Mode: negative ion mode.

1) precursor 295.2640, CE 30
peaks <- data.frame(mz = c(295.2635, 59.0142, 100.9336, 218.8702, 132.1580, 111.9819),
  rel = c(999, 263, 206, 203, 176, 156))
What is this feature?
Best ion formula, uncertain: C19H35O2-. The spectrum may be mixed. tR 26.1 min.

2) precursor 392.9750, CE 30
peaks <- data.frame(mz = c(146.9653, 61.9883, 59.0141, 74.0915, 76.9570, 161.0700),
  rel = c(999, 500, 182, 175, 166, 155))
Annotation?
Probably not a sample metabolite as such: salt cluster ion, C6H9N2O12Na4-. (p = 0.94). tR 26.0 min.

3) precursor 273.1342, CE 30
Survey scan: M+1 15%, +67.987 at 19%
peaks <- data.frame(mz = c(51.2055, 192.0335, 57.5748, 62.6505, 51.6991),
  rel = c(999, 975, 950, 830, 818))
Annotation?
Best ion formula, uncertain: C13H21O6-. A better scan would help confirm this. Much of the strong signal is not assigned to this ion. tR 26.1 min.

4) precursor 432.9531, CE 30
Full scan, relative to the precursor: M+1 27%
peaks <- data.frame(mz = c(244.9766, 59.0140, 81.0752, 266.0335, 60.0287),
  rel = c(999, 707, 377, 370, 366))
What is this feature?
Reads as inorganic or metal-containing ion. A better scan would help confirm this. (p = 0.78). tR 26.0 min.

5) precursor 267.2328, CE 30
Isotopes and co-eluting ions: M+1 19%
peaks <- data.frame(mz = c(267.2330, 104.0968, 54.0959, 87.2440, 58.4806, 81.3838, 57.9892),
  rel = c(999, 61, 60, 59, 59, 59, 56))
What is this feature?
Best ion formula, uncertain: C17H31O2-. A better scan would help confirm this. tR 26.1 min.

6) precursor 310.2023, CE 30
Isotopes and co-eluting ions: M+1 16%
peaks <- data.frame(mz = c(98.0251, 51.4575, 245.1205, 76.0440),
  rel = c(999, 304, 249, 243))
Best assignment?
Best ion formula, uncertain: C17H28NO4-. (p = 0.64). tR 26.1 min.
Fragment ions: 98.0251 C4H4NO2-

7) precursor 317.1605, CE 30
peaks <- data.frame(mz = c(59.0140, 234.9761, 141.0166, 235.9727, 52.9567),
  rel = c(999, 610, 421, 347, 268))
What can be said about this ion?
Best ion formula, uncertain: C15H25O7-. A better scan would help confirm this. Much of the strong signal is not assigned to this ion. The spectrum may be mixed. tR 26.0 min.

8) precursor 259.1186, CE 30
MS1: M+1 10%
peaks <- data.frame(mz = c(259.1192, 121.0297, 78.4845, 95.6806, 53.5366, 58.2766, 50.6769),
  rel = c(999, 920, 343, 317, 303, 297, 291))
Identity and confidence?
Composition C12H19O6-; not identified further. A better scan would help confirm this. tR 26.1 min.

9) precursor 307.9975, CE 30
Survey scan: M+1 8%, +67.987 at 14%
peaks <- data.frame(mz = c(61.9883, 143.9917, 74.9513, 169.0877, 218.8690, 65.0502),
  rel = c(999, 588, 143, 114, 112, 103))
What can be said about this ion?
Probably not a sample metabolite as such: salt cluster ion, C6H9NO9Na3-. (p = 0.95). tR 26.1 min.

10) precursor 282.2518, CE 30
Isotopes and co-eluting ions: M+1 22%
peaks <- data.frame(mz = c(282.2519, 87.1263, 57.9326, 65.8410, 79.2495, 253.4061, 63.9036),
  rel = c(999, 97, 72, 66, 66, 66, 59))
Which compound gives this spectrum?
Best ion formula, uncertain: C18H33O2-. What was isolated is the M+1 isotope of that ion. tR 26.1 min.

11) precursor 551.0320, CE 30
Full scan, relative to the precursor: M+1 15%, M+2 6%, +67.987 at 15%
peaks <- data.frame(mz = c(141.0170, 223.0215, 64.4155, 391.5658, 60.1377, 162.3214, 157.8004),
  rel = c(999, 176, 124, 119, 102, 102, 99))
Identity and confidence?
Probably not a sample metabolite as such: salt cluster ion, C14H21O14Na6-. A better scan would help confirm this. (p = 0.92). tR 26.1 min.

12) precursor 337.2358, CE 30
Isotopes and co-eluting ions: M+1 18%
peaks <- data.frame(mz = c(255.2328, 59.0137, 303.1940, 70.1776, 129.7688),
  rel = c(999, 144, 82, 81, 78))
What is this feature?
C18H34NaO4-; most likely C17H34O2 as [M-H+HCOONa]-. No structure assigned. Another ion of the same compound would help confirm this. (p = 0.71). tR 26.1 min.
Fragment ions: 59.0137 C2H3O2-; 255.2328 C16H31O2- (loss of C2H3NaO2)

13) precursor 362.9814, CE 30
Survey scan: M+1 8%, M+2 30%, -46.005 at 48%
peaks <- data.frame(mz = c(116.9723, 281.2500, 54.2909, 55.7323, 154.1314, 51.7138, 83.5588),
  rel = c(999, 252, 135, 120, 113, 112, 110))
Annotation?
Probably not a sample metabolite as such: salt cluster ion, C8H12O8ClNa4-. A better scan would help confirm this. (p = 0.90). tR 26.1 min.

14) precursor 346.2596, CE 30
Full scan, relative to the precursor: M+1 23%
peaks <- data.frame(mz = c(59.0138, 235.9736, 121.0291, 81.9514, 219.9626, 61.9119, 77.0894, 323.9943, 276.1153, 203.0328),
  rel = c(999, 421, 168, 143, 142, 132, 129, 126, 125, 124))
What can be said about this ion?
Composition C18H36NO5-; not identified further. Much of the strong signal is not assigned to this ion. tR 26.1 min.

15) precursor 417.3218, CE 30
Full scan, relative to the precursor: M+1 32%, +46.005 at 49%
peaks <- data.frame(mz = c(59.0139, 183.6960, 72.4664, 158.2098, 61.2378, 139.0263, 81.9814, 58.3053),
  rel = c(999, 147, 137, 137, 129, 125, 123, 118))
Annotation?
Composition C23H45O6-; not identified further. (p = 0.94). tR 26.1 min.
Fragment ions: 59.0139 C2H3O2-

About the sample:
Mass spectrometer: Thermo Orbitrap ID-X Tribrid
Preparation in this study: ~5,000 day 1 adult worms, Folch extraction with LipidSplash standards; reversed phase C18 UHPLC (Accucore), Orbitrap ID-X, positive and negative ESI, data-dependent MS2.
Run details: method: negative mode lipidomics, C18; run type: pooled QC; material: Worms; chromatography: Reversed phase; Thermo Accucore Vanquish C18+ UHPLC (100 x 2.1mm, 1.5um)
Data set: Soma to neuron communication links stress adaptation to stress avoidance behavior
